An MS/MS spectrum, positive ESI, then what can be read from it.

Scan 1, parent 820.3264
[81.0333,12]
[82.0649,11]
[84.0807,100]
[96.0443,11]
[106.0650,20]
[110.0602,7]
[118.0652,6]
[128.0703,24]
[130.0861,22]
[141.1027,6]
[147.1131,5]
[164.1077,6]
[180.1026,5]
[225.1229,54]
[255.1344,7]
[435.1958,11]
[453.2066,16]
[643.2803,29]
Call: Fragments with one fitting formula: 147.1131 C6H15N2O2+, 130.0861 C6H12NO2+, 128.0703 C6H10NO2+, 118.0652 C8H8N+, 110.0602 C6H8NO+, 106.0650 C7H8N+, 96.0443 C5H6NO+, 84.0807 C5H10N+, 82.0649 C5H8N+, 81.0333 C5H5O+. Formula: undetermined. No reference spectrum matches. Retention 3.2 min.

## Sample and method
Organism: Mus musculus
Mass spectrometer: Q Exactive
Extract: 70% methanol
Material: cecum
Dataset: BAAT knockout mouse metabolome
